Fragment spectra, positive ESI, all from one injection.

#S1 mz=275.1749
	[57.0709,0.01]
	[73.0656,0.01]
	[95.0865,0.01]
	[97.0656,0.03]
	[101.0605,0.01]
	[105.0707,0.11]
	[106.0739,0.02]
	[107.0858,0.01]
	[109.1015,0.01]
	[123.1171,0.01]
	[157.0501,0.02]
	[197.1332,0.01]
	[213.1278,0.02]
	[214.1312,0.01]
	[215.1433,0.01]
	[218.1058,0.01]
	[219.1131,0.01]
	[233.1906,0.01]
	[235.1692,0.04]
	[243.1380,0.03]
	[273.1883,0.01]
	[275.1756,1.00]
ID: Ion formula probably C16H23N2O2+. RT 901 s.
Peak assignments: 275.1756 C16H23N2O2+ precursor; 235.1692 C15H23O2+ (CN2 lost); 219.1131 C12H15N2O2+ (C4H8 lost); 218.1058 C12H14N2O2+•; 215.1433 C15H19O+ (CH4N2O lost); 213.1278 C15H17O+ (CH6N2O lost); 197.1332 C15H17+ (CH6N2O2 lost); 123.1171 C9H15+ (C7H8N2O2 lost); 109.1015 C8H13+ (C8H10N2O2 lost); 107.0858 C8H11+ (C8H12N2O2 lost); 105.0707 C8H9+ (C8H14N2O2 lost); 101.0605 C5H9O2+ (C11H14N2 lost); 97.0656 C6H9O+ (C10H14N2O lost); 95.0865 C7H11+ (C9H12N2O2 lost); 73.0656 C4H9O+; 57.0709 C4H9+

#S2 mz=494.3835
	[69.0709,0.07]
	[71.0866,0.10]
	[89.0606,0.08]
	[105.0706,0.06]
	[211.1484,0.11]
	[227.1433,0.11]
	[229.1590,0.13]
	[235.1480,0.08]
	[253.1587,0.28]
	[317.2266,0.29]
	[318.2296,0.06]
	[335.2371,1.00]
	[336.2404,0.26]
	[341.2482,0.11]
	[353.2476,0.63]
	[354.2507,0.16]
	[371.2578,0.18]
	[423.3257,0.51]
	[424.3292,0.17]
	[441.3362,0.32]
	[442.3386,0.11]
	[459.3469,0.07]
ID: Composition C29H52NO5+; not identified further. Much of the strong signal is not assigned to this ion. RT 903 s.

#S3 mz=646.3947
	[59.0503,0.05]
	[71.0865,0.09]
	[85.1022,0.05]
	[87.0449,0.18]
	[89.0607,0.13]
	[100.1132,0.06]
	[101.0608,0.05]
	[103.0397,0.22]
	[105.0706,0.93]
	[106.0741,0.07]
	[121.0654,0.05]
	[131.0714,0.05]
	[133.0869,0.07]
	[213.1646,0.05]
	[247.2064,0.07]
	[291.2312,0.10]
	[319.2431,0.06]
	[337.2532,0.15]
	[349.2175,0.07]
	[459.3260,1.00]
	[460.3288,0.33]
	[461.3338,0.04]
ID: Small ions: 133.0869 C6H13O3+, 131.0714 C6H11O3+, 105.0706 C8H9+, 103.0397 C4H7O3+, 101.0608 C5H9O2+, 100.1132 C6H14N+, 89.0607 C4H9O2+, 87.0449 C4H7O2+, 85.1022 C6H13+, 71.0865 C5H11+. RT 904 s.

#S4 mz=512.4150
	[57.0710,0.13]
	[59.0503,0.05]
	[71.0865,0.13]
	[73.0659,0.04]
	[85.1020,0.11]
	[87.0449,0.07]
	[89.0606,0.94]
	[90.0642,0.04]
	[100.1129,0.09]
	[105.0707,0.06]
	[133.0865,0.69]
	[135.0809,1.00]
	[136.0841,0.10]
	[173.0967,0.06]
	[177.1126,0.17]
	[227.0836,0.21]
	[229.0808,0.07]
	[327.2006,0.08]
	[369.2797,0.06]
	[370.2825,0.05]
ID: [M+NH4]+ of C26H54O8; a weak lead is Dodecylheptaglycol, CCCCCCCCCCCCOCCOCCOCCOCCOCCOCCOCCO or something close to it. RT 904 s.
Ranked candidates for C26H54O8 [M+NH4]+: Dodecylheptaglycol, CCCCCCCCCCCCOCCOCCOCCOCCOCCOCCOCCO, p=0.63; other, p=0.37
Peak assignments: 327.2006 C14H31O8+ (C12H27N lost); 177.1126 C8H17O4+; 173.0967 C12H13O+; 135.0809 C9H11O+; 133.0865 C6H13O3+; 105.0707 C8H9+; 89.0606 C4H9O2+; 87.0449 C4H7O2+; 85.1020 C6H13+; 73.0659 C4H9O+; 71.0865 C5H11+; 59.0503 C3H7O+; 57.0710 C4H9+

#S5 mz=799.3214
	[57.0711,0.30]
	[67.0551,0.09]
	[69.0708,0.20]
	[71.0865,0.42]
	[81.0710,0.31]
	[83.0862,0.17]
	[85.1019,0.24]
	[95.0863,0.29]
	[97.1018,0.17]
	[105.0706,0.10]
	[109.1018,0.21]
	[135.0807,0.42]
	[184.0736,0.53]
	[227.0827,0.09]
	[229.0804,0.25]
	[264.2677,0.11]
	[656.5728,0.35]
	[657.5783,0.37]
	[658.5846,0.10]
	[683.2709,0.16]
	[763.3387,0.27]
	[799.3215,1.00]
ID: Small ions: 109.1018 C8H13+, 105.0706 C8H9+, 97.1018 C7H13+, 95.0863 C7H11+, 85.1019 C6H13+, 83.0862 C6H11+, 81.0710 C6H9+, 71.0865 C5H11+, 69.0708 C5H9+, 67.0551 C5H7+. RT 907 s.

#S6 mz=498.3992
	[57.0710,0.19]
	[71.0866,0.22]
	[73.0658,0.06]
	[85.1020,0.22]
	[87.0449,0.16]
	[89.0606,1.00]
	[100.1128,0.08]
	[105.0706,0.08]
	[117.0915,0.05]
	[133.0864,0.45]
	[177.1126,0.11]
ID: [M+NH4]+ of C25H52O8; a weak lead is CCCCCCCCCCCOCCOCCOCCOCCOCCOCCOCCO or something close to it. Likely class: Organooxygen compounds. RT 907 s.
Ranked candidates for C25H52O8 [M+NH4]+: CCCCCCCCCCOCC(C)OCCOCCOCCOCCOCCOCCO, p=0.30; CCCCCCCCCCCOCCOCCOCCOCCOCCOCCOCCO, p=0.12; other, p=0.58
Peak assignments: 177.1126 C8H17O4+; 133.0864 C6H13O3+; 117.0915 C6H13O2+; 105.0706 C8H9+; 89.0606 C4H9O2+; 87.0449 C4H7O2+; 85.1020 C6H13+; 73.0658 C4H9O+; 71.0866 C5H11+; 57.0710 C4H9+

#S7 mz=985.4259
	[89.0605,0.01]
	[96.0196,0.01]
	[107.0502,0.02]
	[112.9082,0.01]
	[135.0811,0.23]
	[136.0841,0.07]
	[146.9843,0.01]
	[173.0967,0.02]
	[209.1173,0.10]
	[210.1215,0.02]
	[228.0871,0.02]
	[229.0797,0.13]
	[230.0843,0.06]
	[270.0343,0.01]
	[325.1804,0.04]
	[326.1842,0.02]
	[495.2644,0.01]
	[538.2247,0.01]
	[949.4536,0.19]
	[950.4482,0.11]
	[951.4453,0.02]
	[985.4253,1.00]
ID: Neutral losses: HCl to 949.4536. Small ions: 135.0811 C9H11O+, 107.0502 C7H7O+, 89.0605 C4H9O2+. RT 909 s.

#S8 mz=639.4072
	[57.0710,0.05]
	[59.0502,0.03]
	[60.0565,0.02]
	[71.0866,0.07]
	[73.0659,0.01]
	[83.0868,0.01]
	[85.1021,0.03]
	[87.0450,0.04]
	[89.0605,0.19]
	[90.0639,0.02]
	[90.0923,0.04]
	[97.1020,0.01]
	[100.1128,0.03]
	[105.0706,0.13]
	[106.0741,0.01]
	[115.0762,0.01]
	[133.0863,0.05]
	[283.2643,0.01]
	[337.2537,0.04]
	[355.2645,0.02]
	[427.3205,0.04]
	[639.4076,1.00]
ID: [M+Na]+ of C33H60O10; probably Nonoxynol-9, CCCCCCCCCc1ccc(OCCOCCOCCOCCOCCOCCOCCOCCOCCO)cc1 or a near isomer. Another ion of the same compound would help confirm this. RT 909 s.
Peak assignments: 639.4076 C33H60NaO10+ precursor; 427.3205 C26H44NaO3+; 337.2537 C24H33O+; 283.2643 C18H35O2+; 133.0863 C6H13O3+; 115.0762 C6H11O2+; 105.0706 C8H9+; 97.1020 C7H13+; 89.0605 C4H9O2+; 87.0450 C4H7O2+; 85.1021 C6H13+; 73.0659 C4H9O+; 71.0866 C5H11+; 59.0502 C3H7O+; 57.0710 C4H9+

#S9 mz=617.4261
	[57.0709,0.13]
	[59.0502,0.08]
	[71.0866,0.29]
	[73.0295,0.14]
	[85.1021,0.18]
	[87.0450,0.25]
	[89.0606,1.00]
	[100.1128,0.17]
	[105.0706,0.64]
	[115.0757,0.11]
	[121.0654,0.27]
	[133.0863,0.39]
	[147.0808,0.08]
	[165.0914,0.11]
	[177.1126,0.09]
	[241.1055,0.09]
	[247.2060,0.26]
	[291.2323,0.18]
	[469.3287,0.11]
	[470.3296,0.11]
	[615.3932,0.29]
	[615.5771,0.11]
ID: Likely Nonoxynol-9, CCCCCCCCCc1ccc(OCCOCCOCCOCCOCCOCCOCCOCCOCCO)cc1 (C33H60O10, [M+H]+). Likely class: Phenol ethers. RT 912 s.
Ranked candidates for C33H60O10 [M+H]+: Nonoxynol-9, CCCCCCCCCc1ccc(OCCOCCOCCOCCOCCOCCOCCOCCOCCO)cc1, p=0.70; CCC(C)CC(C)(CC)c1ccc(OCCOCCOCCOCCOCCOCCOCCOCCOCCO)cc1, p=0.04; other, p=0.26
Peak assignments: 291.2323 C19H31O2+ (piece *CCOCCOc1ccc(CCCCCCCCC)cc1); 247.2060 C17H27O+ (piece *CCOc1ccc(CCCCCCCCC)cc1); 177.1126 C8H17O4+ (piece *CCOCCOCCOCCO); 165.0914 C10H13O2+; 147.0808 C10H11O+; 133.0863 C6H13O3+ (piece *CCOCCOCCO); 121.0654 C8H9O+; 115.0757 C6H11O2+; 105.0706 C8H9+; 89.0606 C4H9O2+ (piece *CCOCCO); 87.0450 C4H7O2+; 85.1021 C6H13+ (piece *CCCCCC); 73.0295 C3H5O2+; 71.0866 C5H11+ (piece *CCCCC); 59.0502 C3H7O+; 57.0709 C4H9+ (piece *CCCC)

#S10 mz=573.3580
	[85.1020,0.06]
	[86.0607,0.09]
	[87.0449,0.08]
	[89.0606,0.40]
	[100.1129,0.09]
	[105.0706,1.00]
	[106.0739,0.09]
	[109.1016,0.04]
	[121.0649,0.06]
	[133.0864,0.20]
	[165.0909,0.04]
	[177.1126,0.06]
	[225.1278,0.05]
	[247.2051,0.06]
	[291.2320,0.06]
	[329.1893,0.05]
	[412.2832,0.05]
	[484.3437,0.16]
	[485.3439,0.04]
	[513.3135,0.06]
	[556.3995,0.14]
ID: Small ions: 105.0706 C8H9+, 100.1129 C6H14N+, 89.0606 C4H9O2+, 87.0449 C4H7O2+, 86.0607 C4H8NO+, 85.1020 C6H13+. Possible markers: 89.0606 (polyethylene glycol unit). RT 913 s.

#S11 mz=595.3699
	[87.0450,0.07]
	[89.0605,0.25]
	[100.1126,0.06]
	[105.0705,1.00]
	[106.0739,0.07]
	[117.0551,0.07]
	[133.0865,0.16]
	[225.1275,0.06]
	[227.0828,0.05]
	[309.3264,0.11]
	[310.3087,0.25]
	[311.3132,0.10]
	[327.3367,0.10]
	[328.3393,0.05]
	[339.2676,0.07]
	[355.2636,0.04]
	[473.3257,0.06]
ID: Small ions: 117.0551 C5H9O3+, 105.0705 C8H9+, 100.1126 C6H14N+, 89.0605 C4H9O2+, 87.0450 C4H7O2+. Possible markers: 89.0605 (polyethylene glycol unit). RT 913 s.

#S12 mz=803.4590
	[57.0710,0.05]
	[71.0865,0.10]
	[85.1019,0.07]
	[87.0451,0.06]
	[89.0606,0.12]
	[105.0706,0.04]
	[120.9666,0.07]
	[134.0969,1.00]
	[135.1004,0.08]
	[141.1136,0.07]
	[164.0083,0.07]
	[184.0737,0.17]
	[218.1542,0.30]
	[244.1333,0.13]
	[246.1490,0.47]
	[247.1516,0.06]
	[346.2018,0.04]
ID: Small ions: 141.1136 C6H13N4+, 134.0969 C9H12N+, 89.0606 C4H9O2+, 87.0451 C4H7O2+, 85.1019 C6H13+, 71.0865 C5H11+. RT 913 s.

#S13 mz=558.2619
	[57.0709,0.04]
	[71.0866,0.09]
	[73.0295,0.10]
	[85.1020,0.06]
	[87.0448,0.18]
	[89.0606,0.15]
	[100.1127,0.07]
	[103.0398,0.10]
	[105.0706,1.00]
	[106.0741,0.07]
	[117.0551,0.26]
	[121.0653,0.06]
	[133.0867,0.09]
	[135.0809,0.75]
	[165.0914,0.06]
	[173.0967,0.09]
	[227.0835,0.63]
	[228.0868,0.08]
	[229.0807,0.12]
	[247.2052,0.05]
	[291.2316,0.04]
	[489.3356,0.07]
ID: Small ions: 133.0867 C6H13O3+, 117.0551 C5H9O3+, 105.0706 C8H9+, 103.0398 C4H7O3+, 100.1127 C6H14N+, 89.0606 C4H9O2+, 87.0448 C4H7O2+, 85.1020 C6H13+, 73.0295 C3H5O2+, 71.0866 C5H11+. RT 915 s.

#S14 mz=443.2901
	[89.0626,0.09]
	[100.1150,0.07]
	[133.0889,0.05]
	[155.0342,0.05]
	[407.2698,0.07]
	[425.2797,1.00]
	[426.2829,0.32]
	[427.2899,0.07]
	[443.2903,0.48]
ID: Ion formula probably C26H39N2O4+. RT 917 s.
Peak assignments: 443.2903 C26H39N2O4+ precursor; 425.2797 C26H37N2O3+ (H2O lost); 407.2698 C26H35N2O2+ (2 H2O lost); 155.0342 C7H7O4+

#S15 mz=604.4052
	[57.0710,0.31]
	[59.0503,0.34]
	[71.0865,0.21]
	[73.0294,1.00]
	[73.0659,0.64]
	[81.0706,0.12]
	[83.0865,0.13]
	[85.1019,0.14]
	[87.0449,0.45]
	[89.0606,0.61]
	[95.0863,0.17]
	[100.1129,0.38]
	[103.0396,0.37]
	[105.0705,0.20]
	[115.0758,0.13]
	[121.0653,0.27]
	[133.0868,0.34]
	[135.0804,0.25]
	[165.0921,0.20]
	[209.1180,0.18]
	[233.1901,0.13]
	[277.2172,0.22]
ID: Ion formula probably C31H58NO10+. RT 919 s.
Peak assignments: 277.2172 C18H29O2+; 233.1901 C16H25O+; 209.1180 C12H17O3+; 165.0921 C10H13O2+; 135.0804 C9H11O+; 133.0868 C6H13O3+; 121.0653 C8H9O+; 115.0758 C6H11O2+; 105.0705 C8H9+; 103.0396 C4H7O3+; 95.0863 C7H11+; 89.0606 C4H9O2+; 87.0449 C4H7O2+; 85.1019 C6H13+; 83.0865 C6H11+; 81.0706 C6H9+; 73.0659 C4H9O+; 73.0294 C3H5O2+; 71.0865 C5H11+; 59.0503 C3H7O+; 57.0710 C4H9+

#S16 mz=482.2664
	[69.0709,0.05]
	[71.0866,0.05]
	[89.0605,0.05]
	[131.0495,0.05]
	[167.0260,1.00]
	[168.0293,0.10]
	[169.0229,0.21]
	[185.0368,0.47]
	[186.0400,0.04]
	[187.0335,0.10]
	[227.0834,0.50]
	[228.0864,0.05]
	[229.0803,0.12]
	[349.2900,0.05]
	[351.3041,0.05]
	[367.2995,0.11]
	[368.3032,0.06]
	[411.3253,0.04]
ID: Ion C26H41ClNO5+, likely [M+NH4]+ of C26H37ClO5; structure open. RT 919 s.
Peak assignments: 227.0834 C12H16ClO2+; 185.0368 C9H10ClO2+; 167.0260 C9H8ClO+; 131.0495 C9H7O+; 71.0866 C5H11+; 69.0709 C5H9+

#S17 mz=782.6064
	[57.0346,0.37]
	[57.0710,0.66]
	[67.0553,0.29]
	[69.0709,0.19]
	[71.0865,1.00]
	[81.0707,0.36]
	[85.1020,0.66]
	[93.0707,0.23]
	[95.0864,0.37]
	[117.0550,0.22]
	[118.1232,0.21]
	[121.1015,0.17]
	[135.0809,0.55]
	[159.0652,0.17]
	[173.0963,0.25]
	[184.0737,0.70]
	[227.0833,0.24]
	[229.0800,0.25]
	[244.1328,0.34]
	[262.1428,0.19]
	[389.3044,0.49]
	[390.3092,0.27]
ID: Ion formula probably C45H85NO7P+. RT 920 s.
Peak assignments: 389.3044 C25H41O3+; 227.0833 C11H16O3P+; 184.0737 C5H15NO4P+; 173.0963 C12H13O+; 159.0652 C7H11O4+; 135.0809 C9H11O+; 121.1015 C9H13+; 118.1232 C6H16NO+; 117.0550 C5H9O3+; 95.0864 C7H11+; 93.0707 C7H9+; 85.1020 C6H13+; 81.0707 C6H9+; 71.0865 C5H11+; 69.0709 C5H9+; 67.0553 C5H7+; 57.0710 C4H9+; 57.0346 C3H5O+

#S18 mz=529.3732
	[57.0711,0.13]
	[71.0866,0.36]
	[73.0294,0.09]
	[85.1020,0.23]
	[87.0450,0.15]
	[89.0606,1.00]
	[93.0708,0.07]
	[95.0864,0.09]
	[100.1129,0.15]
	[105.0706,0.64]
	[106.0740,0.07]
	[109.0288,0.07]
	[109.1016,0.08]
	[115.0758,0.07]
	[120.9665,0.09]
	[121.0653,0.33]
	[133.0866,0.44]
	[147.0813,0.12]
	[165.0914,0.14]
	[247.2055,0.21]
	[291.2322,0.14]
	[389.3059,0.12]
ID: [M+H]+ of C29H52O8; a weak lead is CCCCCCCCCc1ccc(OCCOCCOCCOCCOCCOCCOCCO)cc1 or something close to it. Likely class: Phenol ethers. RT 920 s.
Ranked candidates for C29H52O8 [M+H]+: CCCCCCCCCc1ccc(OCCOCCOCCOCCOCCOCCOCCO)cc1, p=0.43; CCCCCCC(C)(C)c1ccc(OCCOCCOCCOCCOCCOCCOCCO)cc1, p=0.05; CCCCCCCCCc1ccccc1OCCOCCOCCOCCOCCOCCOCCO, p=0.03; other, p=0.49
Peak assignments: 291.2322 C19H31O2+; 247.2055 C17H27O+; 165.0914 C10H13O2+; 147.0813 C10H11O+; 121.0653 C8H9O+; 115.0758 C6H11O2+; 109.1016 C8H13+; 109.0288 C6H5O2+; 105.0706 C8H9+; 95.0864 C7H11+; 93.0708 C7H9+; 87.0450 C4H7O2+; 85.1020 C6H13+; 73.0294 C3H5O2+; 71.0866 C5H11+; 57.0711 C4H9+

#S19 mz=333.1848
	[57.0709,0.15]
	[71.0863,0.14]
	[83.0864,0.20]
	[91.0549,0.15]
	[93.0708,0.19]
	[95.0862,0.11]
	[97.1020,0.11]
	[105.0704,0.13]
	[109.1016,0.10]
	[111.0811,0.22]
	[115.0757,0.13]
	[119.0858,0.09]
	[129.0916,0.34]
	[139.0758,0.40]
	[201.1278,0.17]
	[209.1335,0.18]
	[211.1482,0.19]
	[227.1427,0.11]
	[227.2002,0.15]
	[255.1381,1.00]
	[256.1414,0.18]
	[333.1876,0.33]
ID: Ion formula probably C23H25O2+. RT 921 s.
Peak assignments: 333.1876 C23H25O2+ precursor; 255.1381 C17H19O2+ (C6H6 lost); 227.1427 C16H19O+ (C7H6O lost); 211.1482 C16H19+ (C7H6O2 lost); 209.1335 C16H17+ (C7H8O2 lost); 201.1278 C14H17O+ (C9H8O lost); 139.0758 C8H11O2+ (C15H14 lost); 129.0916 C7H13O2+; 119.0858 C9H11+; 115.0757 C6H11O2+; 111.0811 C7H11O+; 109.1016 C8H13+; 105.0704 C8H9+; 97.1020 C7H13+; 95.0862 C7H11+; 93.0708 C7H9+; 91.0549 C7H7+; 83.0864 C6H11+; 71.0863 C5H11+; 57.0709 C4H9+

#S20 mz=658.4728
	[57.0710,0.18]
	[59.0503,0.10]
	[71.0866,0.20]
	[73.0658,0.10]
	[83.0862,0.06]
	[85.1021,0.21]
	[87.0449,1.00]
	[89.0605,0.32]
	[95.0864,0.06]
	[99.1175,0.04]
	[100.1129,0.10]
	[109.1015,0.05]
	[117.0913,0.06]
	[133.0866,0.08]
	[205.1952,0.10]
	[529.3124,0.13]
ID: Ion C32H68NO12+, likely [M+NH4]+ of C32H64O12; structure open. RT 921 s.
Ranked candidates for C32H64O12 [M+NH4]+: CCCCCCCCCCOCCOCCOCCOCCOCCOCCOCCOCCOCCOCCOC(C)=O, p=0.14; CCCCCCCCCCOCCOCCOCCOCCOCCOCCOCCOCCOCCOCCC(=O)OC, p=0.08; other, p=0.78
Peak assignments: 205.1952 C15H25+; 133.0866 C6H13O3+; 117.0913 C6H13O2+; 109.1015 C8H13+; 99.1175 C7H15+; 95.0864 C7H11+; 89.0605 C4H9O2+; 87.0449 C4H7O2+; 85.1021 C6H13+; 83.0862 C6H11+; 73.0658 C4H9O+; 71.0866 C5H11+; 59.0503 C3H7O+; 57.0710 C4H9+

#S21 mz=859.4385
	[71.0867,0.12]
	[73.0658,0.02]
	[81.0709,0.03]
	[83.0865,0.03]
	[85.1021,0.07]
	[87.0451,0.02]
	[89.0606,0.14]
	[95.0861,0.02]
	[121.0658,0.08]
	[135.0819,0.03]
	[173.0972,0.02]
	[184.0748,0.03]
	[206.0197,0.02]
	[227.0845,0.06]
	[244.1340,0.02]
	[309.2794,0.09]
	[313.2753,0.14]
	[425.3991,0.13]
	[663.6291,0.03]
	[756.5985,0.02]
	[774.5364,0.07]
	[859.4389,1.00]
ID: Small ions: 135.0819 C9H11O+, 121.0658 C8H9O+, 95.0861 C7H11+, 89.0606 C4H9O2+, 87.0451 C4H7O2+, 85.1021 C6H13+, 83.0865 C6H11+, 81.0709 C6H9+, 73.0658 C4H9O+, 71.0867 C5H11+. Possible markers: 89.0606 (polyethylene glycol unit). RT 922 s.

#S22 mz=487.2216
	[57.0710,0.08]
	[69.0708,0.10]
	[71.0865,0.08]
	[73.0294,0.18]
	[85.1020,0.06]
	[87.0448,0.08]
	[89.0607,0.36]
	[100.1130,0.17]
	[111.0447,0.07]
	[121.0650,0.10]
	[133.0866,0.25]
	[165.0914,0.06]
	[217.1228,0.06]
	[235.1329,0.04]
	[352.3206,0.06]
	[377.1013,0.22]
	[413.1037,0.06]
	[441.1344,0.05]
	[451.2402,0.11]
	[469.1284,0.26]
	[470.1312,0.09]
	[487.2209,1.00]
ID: Ion C26H37ClNaO5+, likely [M+Na]+ of C26H37ClO5; structure open. Another ion of the same compound would help confirm this. RT 922 s.
Peak assignments: 487.2209 C26H37ClNaO5+ precursor; 235.1329 C14H19O3+; 217.1228 C14H17O2+; 165.0914 C10H13O2+; 121.0650 C8H9O+; 111.0447 C6H7O2+; 87.0448 C4H7O2+; 85.1020 C6H13+; 73.0294 C3H5O2+; 71.0865 C5H11+; 69.0708 C5H9+; 57.0710 C4H9+

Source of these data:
Organism: Fusarium fujikuroi
MS platform: Q Exactive
Material: culture extract
Treatment: unconditioned medium control
Medium: low-nitrogen ICI medium (6 mM NH4NO3)
Data set: Fusarium
Keywords: Co-Culture 10% ICI 100% ICI
Accession: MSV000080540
